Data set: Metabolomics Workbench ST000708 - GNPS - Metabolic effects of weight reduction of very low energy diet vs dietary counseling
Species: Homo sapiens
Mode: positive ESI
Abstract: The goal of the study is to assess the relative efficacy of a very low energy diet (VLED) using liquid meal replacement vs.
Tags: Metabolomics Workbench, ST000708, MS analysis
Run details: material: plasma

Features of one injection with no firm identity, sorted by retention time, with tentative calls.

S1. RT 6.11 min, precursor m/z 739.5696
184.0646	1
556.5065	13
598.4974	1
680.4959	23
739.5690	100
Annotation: Likely the lipid SM 35:1;O2 (C40H81N2O6P, [M+Na]+).
Peak assignments: 680.4959 C37H72NNaO6P+ (loss of C3H9N); 739.5690 C40H81N2NaO6P+ precursor

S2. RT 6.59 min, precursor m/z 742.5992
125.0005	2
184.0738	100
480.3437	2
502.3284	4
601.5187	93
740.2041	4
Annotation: Ranked ion formulas (unconfirmed): C46H80NO6+ 0.14. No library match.

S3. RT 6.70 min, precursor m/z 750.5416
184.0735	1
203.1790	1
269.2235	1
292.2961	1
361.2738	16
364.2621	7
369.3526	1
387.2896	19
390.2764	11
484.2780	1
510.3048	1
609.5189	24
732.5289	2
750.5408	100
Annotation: Ion formula C43H77NO7P+; adduct and structure open. Likely class: Glycerophospholipids.
Peak assignments: 361.2738 C23H37O3+; 387.2896 C25H39O3+; 732.5289 C43H75NO6P+ (loss of H2O); 750.5408 C43H77NO7P+ precursor

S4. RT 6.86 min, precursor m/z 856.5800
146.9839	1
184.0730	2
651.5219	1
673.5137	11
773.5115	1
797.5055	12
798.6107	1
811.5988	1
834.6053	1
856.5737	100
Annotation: Precursor loses C3H9N to 797.5055. No confident formula. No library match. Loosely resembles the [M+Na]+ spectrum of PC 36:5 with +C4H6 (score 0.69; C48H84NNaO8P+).

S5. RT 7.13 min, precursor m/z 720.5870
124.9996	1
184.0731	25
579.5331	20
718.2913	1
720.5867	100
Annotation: Ion C40H83NO7P+, likely [M+H]+ of C40H82NO7P; structure open. Likely class: Glycerophospholipids.
Peak assignments: 184.0731 C5H15NO4P+; 579.5331 C37H71O4+; 720.5867 C40H83NO7P+ precursor

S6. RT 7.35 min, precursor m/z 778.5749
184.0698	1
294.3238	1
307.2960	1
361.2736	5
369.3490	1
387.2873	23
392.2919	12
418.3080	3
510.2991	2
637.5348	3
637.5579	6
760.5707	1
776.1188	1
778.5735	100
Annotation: A weak lead: PE O-40:6, C45H80NO7P, [M+H]+.
Peak assignments: 361.2736 C23H37O3+; 369.3490 C27H45+; 387.2873 C25H39O3+; 392.2919 C20H43NO4P+; 510.2991 C27H45NO6P+; 637.5579 C43H73O3+; 778.5735 C45H81NO7P+ precursor

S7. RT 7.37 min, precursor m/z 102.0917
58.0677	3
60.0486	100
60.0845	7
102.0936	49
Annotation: Best ion formula, uncertain: C5H12NO+. Some main peaks are unassigned, so the spectrum may be mixed.

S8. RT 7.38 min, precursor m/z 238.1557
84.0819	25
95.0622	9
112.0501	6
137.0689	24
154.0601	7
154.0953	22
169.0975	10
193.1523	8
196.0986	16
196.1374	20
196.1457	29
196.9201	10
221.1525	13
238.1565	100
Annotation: Precursor loses C2H2O to 196.1457. Small ions: 112.0501 C4H6N3O+, 84.0819 C5H10N+. Commonly read as 84.0819 (lysine or pipecolate immonium), though other structures fit. No confident formula. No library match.

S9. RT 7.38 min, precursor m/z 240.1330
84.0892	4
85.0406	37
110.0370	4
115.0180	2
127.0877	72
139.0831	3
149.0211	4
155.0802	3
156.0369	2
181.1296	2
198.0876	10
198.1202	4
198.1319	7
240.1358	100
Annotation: Best ion formula, uncertain: C11H18N3O3+.
Peak assignments: 85.0406 C3H5N2O+; 127.0877 C6H11N2O+; 198.0876 C8H12N3O3+ (loss of C3H6); 240.1358 C11H18N3O3+ precursor

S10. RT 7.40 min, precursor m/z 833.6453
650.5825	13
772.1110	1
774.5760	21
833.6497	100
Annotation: Likely the lipid SM 42:3;O2 (C47H91N2O6P, [M+Na]+).
Peak assignments: 774.5760 C44H82NNaO6P+ (loss of C3H9N); 833.6497 C47H91N2NaO6P+ precursor

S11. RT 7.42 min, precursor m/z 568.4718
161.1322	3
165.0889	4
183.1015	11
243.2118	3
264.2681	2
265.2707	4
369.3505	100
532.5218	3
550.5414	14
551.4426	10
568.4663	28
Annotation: Ion C37H62NO3+, likely [M+NH4]+ of C37H58O3; structure open. Likely class: Steroids and steroid derivatives.
Peak assignments: 183.1015 C10H15O3+; 369.3505 C27H45+; 551.4426 C37H59O3+ (loss of NH3); 568.4663 C37H62NO3+ precursor

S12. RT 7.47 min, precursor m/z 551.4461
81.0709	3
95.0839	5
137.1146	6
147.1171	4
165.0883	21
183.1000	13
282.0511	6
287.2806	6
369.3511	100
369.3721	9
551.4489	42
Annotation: Best ion formula, uncertain: C37H59O3+. This ion alone may not settle the call.
Peak assignments: 147.1171 C11H15+; 369.3511 C27H45+; 369.3721 C24H49O2+; 551.4489 C37H59O3+ precursor

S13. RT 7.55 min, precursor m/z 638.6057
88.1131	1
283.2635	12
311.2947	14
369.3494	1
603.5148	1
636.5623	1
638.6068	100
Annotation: Best ion formula, uncertain: C40H80NO4+. Likely class: Fatty Acyls.
Peak assignments: 88.1131 C5H14N+; 283.2635 C18H35O2+; 311.2947 C20H39O2+; 638.6068 C40H80NO4+ precursor

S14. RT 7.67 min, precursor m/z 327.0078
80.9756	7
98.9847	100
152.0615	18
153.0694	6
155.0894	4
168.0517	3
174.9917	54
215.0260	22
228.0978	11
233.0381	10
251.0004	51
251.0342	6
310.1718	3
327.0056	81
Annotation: Ion C9H19Cl3O4P+, likely [M+H]+ of C9H18Cl3O4P; structure open.

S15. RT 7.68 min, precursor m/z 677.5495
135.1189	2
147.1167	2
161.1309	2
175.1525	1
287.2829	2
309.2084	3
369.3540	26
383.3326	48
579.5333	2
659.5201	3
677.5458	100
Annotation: Best ion formula, uncertain: C45H73O4+. Likely class: Steroids and steroid derivatives.
Peak assignments: 369.3540 C27H45+; 383.3326 C27H43O+; 677.5458 C45H73O4+ precursor

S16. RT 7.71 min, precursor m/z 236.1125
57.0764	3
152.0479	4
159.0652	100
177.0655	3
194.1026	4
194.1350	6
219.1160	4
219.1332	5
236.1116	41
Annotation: [M+NH4]+ of C9H14O6; probably triacetin, CC(=O)OCC(COC(C)=O)OC(C)=O or a near isomer.
Chance of each structure for C9H14O6 [M+NH4]+: 0.39 triacetin, CC(=O)OCC(COC(C)=O)OC(C)=O; 0.61 none of these
Peak assignments: 159.0652 C7H11O4+ (loss of C2H7NO2); 236.1116 C9H18NO6+ precursor

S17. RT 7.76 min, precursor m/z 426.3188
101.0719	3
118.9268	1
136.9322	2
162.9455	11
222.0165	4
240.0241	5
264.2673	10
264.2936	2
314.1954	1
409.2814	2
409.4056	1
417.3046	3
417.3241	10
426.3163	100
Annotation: Precursor loses C6H10O5 to 264.2673. Small ions: 101.0719 C4H9N2O+. No confident formula. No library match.

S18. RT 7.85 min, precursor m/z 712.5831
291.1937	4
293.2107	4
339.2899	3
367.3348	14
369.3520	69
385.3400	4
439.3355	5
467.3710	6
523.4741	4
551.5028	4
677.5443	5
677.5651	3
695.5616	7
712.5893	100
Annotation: Best ion formula, uncertain: C45H78NO5+.
Chance of each structure for C45H74O5 [M+NH4]+: 0.21 CCCCCC(O)C=CC1C(O)CC(O)C1CC=CCC(=O)OC1CCC2(C)C(=CCC3C2CCC2(C)C(C(C)CCCC(C)C)CCC32)C1; 0.79 none of these
Peak assignments: 291.1937 C18H27O3+; 293.2107 C18H29O3+; 339.2899 C21H39O3+; 367.3348 C27H43+; 369.3520 C27H45+; 467.3710 C28H51O5+; 523.4741 C33H63O4+; 551.5028 C35H67O4+; 695.5616 C45H75O5+ (loss of NH3); 712.5893 C45H78NO5+ precursor

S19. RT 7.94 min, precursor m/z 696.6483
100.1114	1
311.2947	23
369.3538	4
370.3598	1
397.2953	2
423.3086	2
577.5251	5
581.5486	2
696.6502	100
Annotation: Best ion formula, uncertain: C43H86NO5+.
Chance of each structure: 0.41 2-hydroxyethyl-methyl-bis(2-octadecanoyloxyethyl)azanium, CCCCCCCCCCCCCCCCCC(=O)OCC[N+](C)(CCO)CCOC(=O)CCCCCCCCCCCCCCCCC as [M]+; 0.04 CCCCCCCCCCCCCCCCCC(=O)OCCN(CCCO)CCOC(=O)CCCCCCCCCCCCCCCCC as [M+H]+; 0.55 none of these
Peak assignments: 311.2947 C20H39O2+; 369.3538 C27H45+; 581.5486 C37H73O4+; 696.6502 C43H86NO5+ precursor

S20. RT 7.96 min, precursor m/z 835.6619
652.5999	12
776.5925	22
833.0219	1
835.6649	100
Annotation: Likely the lipid SM 42:2;O2 (C47H93N2O6P, [M+Na]+).
Peak assignments: 776.5925 C44H84NNaO6P+ (loss of C3H9N); 835.6649 C47H93N2NaO6P+ precursor

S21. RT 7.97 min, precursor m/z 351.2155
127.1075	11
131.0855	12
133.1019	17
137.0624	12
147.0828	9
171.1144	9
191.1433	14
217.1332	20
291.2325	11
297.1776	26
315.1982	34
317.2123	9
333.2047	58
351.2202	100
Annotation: Precursor loses H2O to 333.2047. Small ions: 133.1019 C10H13+, 131.0855 C10H11+. No confident formula. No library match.

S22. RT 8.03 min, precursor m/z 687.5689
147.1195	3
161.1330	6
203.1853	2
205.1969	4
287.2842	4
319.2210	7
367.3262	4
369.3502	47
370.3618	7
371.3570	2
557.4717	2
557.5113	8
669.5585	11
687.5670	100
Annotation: Ion C47H75O3+, likely [M+H]+ of C47H74O3; structure open. Likely class: Steroids and steroid derivatives.
Peak assignments: 161.1330 C12H17+; 369.3502 C27H45+; 370.3618 C27H46+•; 557.4717 C40H61O+; 557.5113 C41H65+; 669.5585 C47H73O2+ (loss of H2O); 687.5670 C47H75O3+ precursor

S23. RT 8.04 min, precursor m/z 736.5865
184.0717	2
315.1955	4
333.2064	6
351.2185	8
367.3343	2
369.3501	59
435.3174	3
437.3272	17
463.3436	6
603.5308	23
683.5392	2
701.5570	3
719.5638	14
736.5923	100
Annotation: Ion C47H78NO5+, likely [M+NH4]+ of C47H74O5; structure open. Likely class: Steroids and steroid derivatives.
Peak assignments: 315.1955 C20H27O3+; 333.2064 C20H29O4+; 351.2185 C20H31O5+; 369.3501 C27H45+; 437.3272 C26H45O5+; 463.3436 C28H47O5+; 603.5308 C39H71O4+; 719.5638 C47H75O5+ (loss of NH3); 736.5923 C47H78NO5+ precursor

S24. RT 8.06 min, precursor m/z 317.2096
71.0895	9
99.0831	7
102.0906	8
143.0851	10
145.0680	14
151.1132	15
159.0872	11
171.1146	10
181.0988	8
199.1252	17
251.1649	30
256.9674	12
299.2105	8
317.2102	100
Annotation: Best ion formula, uncertain: C20H29O3+.

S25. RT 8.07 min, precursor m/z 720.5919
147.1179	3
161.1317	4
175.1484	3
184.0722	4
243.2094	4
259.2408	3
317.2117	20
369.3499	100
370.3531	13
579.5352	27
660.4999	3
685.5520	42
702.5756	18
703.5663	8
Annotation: Tentatively CCCCCC(O)C=CC1C(=O)C=CC1CC=CCCCC(=O)OC1CCC2(C)C(=CCC3C2CCC2(C)C(C(C)CCCC(C)C)CCC32)C1 (C47H74O4, [M+NH4]+). Likely class: Steroids and steroid derivatives.
Chance of each structure for C47H74O4 [M+NH4]+: 0.58 CCCCCC(O)C=CC1C(=O)C=CC1CC=CCCCC(=O)OC1CCC2(C)C(=CCC3C2CCC2(C)C(C(C)CCCC(C)C)CCC32)C1; 0.42 none of these
Peak assignments: 317.2117 C20H29O3+; 369.3499 C27H45+; 579.5352 C37H71O4+; 685.5520 C47H73O3+ (loss of H2O + NH3); 703.5663 C47H75O4+ (loss of NH3)

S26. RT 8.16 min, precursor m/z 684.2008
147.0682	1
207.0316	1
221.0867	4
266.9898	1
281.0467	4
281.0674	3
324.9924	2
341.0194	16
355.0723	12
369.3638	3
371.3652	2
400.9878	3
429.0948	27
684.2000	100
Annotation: Likely siloxane background ion.

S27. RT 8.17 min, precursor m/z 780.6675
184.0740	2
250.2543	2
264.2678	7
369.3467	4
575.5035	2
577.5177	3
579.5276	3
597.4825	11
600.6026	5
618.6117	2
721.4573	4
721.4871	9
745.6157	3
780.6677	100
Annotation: Best ion formula, uncertain: C47H90NO7+.

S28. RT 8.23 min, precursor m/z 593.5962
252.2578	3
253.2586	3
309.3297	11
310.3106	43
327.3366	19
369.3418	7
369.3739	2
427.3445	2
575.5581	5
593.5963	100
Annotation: Best ion formula, uncertain: C38H77N2O2+. This spectrum alone may not be enough to confirm it.
Chance of each structure for C38H76N2O2 [M+H]+: 0.47 CCCCCCCCCCCCCCCCCC(=O)NCCNC(=O)CCCCCCCCCCCCCCCCC; 0.53 none of these
Peak assignments: 310.3106 C20H40NO+; 327.3366 C20H43N2O+; 593.5963 C38H77N2O2+ precursor

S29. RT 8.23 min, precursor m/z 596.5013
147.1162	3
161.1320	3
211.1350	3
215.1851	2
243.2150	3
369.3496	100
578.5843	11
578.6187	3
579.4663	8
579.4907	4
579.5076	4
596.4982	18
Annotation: Ranked ion formulas (unconfirmed): C39H66NO3+ 0.34. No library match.
